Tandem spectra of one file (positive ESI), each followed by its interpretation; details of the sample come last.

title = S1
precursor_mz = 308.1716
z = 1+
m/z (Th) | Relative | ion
308.1717 | 100 | precursor
195.1127 | 66 | C10H15N2O2+
167.1179 | 14 | C9H15N2O+
166.0977 | 3 | C8H12N3O+
125.0708 | 10 | C6H9N2O+
98.0601 | 5 | C5H8NO+
84.0810 | 4 | C5H10N+
70.0656 | 6 | C4H8N+
59.0497 | 3 | C3H7O+
//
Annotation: C14H22N5O3+; most likely C14H21N5O3 as [M+H]+. No structure assigned. Retention 3.2 min. CE 30.

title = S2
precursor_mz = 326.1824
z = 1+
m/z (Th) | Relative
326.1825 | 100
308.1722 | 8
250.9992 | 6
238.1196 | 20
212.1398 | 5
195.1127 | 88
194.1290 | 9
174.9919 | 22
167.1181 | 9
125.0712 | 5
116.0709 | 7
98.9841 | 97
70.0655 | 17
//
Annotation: By mass alone: 167.1181 C9H15N2O+, 125.0712 C6H9N2O+, 116.0709 C5H10NO2+, 70.0655 C4H8N+. Possible markers: 70.0655 (proline immonium). Formula: undetermined. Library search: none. Retention 3.6 min. CE 30.

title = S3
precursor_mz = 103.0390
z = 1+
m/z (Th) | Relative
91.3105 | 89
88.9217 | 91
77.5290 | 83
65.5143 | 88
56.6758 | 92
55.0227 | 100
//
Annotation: Tentative composition C4H7O3+. Possibly formed in the source. Much of the strong signal is not assigned to this ion. Retention 3.7 min. CE 30.

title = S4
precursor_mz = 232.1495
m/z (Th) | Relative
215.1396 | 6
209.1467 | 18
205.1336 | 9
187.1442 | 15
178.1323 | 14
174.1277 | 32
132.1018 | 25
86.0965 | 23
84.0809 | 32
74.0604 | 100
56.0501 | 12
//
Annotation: By mass alone: 86.0965 C5H12N+, 84.0809 C5H10N+, 74.0604 C3H8NO+, 56.0501 C3H6N+. Possible markers: 86.0965 (leucine or isoleucine immonium), 84.0809 (lysine or pipecolate immonium). Formula: undetermined. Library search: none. Retention 3.7 min. CE 30.

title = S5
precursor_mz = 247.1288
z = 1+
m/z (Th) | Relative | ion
247.1299 | 7 | precursor
229.1179 | 5 | C10H17N2O4+ (loss of H2O)
212.0918 | 12 | C10H14NO4+ (loss of H2O + NH3)
201.1233 | 38 | C9H17N2O3+ (loss of CH2O2)
199.1077 | 8 | C9H15N2O3+ (loss of CH4O2)
187.1078 | 12 | C8H15N2O3+ (loss of C2H4O2)
183.1125 | 6 | C9H15N2O2+ (loss of CH2O2 + H2O)
166.0861 | 14 | C9H12NO2+ (loss of CH7NO3)
141.1021 | 14 | C7H13N2O+
132.1018 | 43 | C6H14NO2+
116.0705 | 100 | C5H10NO2+
110.0236 | 4 | C5H4NO2+
104.0528 | 75 | 
88.0394 | 33 | C3H6NO2+
86.0966 | 59 | C5H12N+
70.0656 | 16 | C4H8N+
70.0292 | 5 | C3H4NO+
61.0112 | 9 | 
56.0501 | 29 | C3H6N+
//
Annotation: [M+H]+ of C10H18N2O5; a weak lead is Asp-Ile, CCC(C)C(NC(=O)C(N)CC(=O)O)C(=O)O or something close to it. Class: Carboxylic acids and derivatives. Retention 3.7 min. CE 30.
Ranked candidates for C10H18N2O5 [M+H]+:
- Asp-Ile, CCC(C)C(NC(=O)C(N)CC(=O)O)C(=O)O: 0.63
- aspartylleucine, CC(C)CC(NC(=O)C(N)CC(=O)O)C(=O)O: 0.11
- not listed: 0.26

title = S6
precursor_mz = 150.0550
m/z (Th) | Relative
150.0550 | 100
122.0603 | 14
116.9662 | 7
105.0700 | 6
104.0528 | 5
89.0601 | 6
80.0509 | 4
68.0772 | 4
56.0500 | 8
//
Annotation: Tentative composition C8H8NO2+. Retention 3.7 min. CE 30.

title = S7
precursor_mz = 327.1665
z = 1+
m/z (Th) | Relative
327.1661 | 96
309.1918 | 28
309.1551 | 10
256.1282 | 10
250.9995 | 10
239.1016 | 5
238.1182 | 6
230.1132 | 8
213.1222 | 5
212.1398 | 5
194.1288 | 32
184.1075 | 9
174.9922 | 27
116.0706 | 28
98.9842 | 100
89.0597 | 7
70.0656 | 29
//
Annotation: Tentative composition C14H23N4O5+. This ion alone may not settle the call. The spectrum may be mixed. Retention 3.8 min. CE 30.

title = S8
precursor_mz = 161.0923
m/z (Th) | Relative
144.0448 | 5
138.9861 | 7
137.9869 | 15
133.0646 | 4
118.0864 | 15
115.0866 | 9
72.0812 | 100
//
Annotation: Losses from the precursor: HNCO to 118.0864. By mass alone: 118.0864 C5H12NO2+, 115.0866 C5H11N2O+, 72.0812 C4H10N+. Formula: undetermined. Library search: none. Retention 3.8 min. CE 30.

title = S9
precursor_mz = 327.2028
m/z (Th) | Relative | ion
327.2019 | 18 | precursor
310.1953 | 7 | 
309.1925 | 75 | C15H25N4O3+ (loss of H2O)
309.1561 | 18 | 
256.1290 | 15 | C11H18N3O4+ (loss of C4H9N)
251.0000 | 8 | 
239.1025 | 9 | C11H15N2O4+ (loss of C4H12N2)
238.1192 | 12 | C11H16N3O3+ (loss of C4H11NO)
230.1139 | 6 | C9H16N3O4+ (loss of C6H11N)
213.1237 | 10 | C10H17N2O3+
212.1398 | 6 | C10H18N3O2+
196.0828 | 15 | 
194.1287 | 100 | C10H16N3O+
184.1081 | 10 | C8H14N3O2+
174.9922 | 20 | 
166.1342 | 6 | C9H16N3+
166.0978 | 5 | C8H12N3O+
139.0863 | 4 | C7H11N2O+
116.0705 | 61 | C5H10NO2+
98.9841 | 88 | 
89.0599 | 5 | 
70.0656 | 58 | C4H8N+
//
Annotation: Tentative composition C15H27N4O4+. The spectrum may be mixed. Retention 3.9 min. CE 30.

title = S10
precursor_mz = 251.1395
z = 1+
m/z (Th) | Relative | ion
251.1376 | 31 | precursor
234.1125 | 15 | C13H16NO3+ (loss of NH3)
163.0389 | 100 | C9H7O3+ (loss of C4H12N2)
98.9841 | 37 | 
89.1073 | 26 | C4H13N2+
84.0809 | 5 | C5H10N+
72.0812 | 28 | C4H10N+
70.0658 | 8 | C4H8N+
59.0497 | 16 | C3H7O+
//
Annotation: [M+H]+ of C13H18N2O3; best candidate, uncertain: Caffeoyl putrescin, NCCCCNC(=O)C=Cc1ccc(O)c(O)c1. Class: Cinnamic acids and derivatives. Retention 4.0 min. CE 30.
Ranked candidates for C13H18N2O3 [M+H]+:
- Caffeoyl putrescin, NCCCCNC(=O)C=Cc1ccc(O)c(O)c1: 0.68
- 4,4-diamino-1-(3,4-dihydroxyphenyl)hept-1-en-3-one, CCCC(N)(N)C(=O)C=Cc1ccc(O)c(O)c1: 0.04
- not listed: 0.28

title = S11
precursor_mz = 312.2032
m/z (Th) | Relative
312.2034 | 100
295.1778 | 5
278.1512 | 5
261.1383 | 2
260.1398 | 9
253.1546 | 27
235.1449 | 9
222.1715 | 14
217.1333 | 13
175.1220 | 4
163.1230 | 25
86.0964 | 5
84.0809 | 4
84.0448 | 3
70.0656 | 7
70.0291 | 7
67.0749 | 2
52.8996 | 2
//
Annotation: Losses from the precursor: NH3 to 295.1778. Candidate ion formulas, none certain: C14H26N5O3+, score 0.67. Top candidate: [M+H]+ of C14H25N5O3. Under C14H26N5O3+: peaks explained: 253.1546 C13H21N2O3+, 235.1449 C13H19N2O2+, 222.1715 C11H20N5+, 217.1333 C13H17N2O+, 175.1220 C11H15N2+, 163.1230 C10H15N2+, 86.0964 C5H12N+, 84.0809 C5H10N+, 84.0448 C4H6NO+, 70.0656 C4H8N+, 70.0291 C3H4NO+. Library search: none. Retention 4.1 min. CE 30.

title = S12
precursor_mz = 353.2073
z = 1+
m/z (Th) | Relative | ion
353.2075 | 100 | precursor
308.1860 | 19 | C17H26NO4+ (loss of CH3NO)
224.1284 | 43 | C12H18NO3+
206.1181 | 8 | C12H16NO2+
188.1064 | 3 | C12H14NO+
130.0864 | 9 | C6H12NO2+
86.0967 | 4 | C5H12N+
84.0810 | 45 | C5H10N+
70.0656 | 4 | C4H8N+
//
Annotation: Tentative composition C18H29N2O5+. This ion alone may not settle the call. Retention 4.3 min. CE 30.

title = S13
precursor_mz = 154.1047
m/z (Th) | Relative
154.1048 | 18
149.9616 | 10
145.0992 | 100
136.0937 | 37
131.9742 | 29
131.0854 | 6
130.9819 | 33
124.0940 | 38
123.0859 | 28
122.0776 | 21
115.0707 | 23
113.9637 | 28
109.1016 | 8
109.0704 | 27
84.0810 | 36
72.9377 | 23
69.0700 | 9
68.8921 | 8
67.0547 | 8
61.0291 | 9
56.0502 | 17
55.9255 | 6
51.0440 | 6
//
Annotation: Losses from the precursor: H2O to 136.0937, CH2O to 124.0940, CH4O to 122.0776. Formula: undetermined. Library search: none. Retention 4.3 min. CE 30.

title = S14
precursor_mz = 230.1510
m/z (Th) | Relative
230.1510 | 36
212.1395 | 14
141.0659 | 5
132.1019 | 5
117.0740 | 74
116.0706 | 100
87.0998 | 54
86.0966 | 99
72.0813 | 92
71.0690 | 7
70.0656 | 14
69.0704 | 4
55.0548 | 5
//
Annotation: By mass alone: 132.1019 C6H14NO2+, 116.0706 C5H10NO2+, 86.0966 C5H12N+, 72.0813 C4H10N+, 70.0656 C4H8N+, 55.0548 C4H7+. Possible markers: 86.0966 (leucine or isoleucine immonium). Formula: undetermined. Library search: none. The spectrum may be mixed. Retention 4.3 min. CE 30.

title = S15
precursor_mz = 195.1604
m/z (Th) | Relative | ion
195.1603 | 13 | precursor
177.1635 | 5 | 
133.0858 | 23 | 
112.0869 | 75 | C5H10N3+ (loss of C5H9N)
107.0699 | 6 | 
89.0597 | 100 | 
84.0807 | 5 | C5H10N+
70.0656 | 93 | C4H8N+
//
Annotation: Tentative composition C10H19N4+. This spectrum alone may not be enough to confirm it. The spectrum may be mixed. Retention 4.4 min. CE 30.

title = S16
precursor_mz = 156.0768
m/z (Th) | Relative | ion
156.0762 | 20 | precursor
144.9666 | 5 | 
112.0393 | 11 | C5H6NO2+ (loss of CH4N2)
110.0712 | 100 | C5H8N3+ histidine immonium
95.0602 | 6 | C5H7N2+ (loss of CH3NO2)
83.0606 | 7 | C4H7N2+ (*Cc1c[nH]cn1)
71.0031 | 4 | 
68.0500 | 6 | C4H6N+ (loss of C2H4N2O2)
//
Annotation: [M+H]+ of C6H9N3O2, probably histidine, NC(Cc1c[nH]cn1)C(=O)O. Class: Carboxylic acids and derivatives. Retention 4.4 min. CE 30.
Ranked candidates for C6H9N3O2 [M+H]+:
- histidine, NC(Cc1c[nH]cn1)C(=O)O: 0.88
- not listed: 0.12

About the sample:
MS platform: Thermo Scientific Q Exactive Plus
Repository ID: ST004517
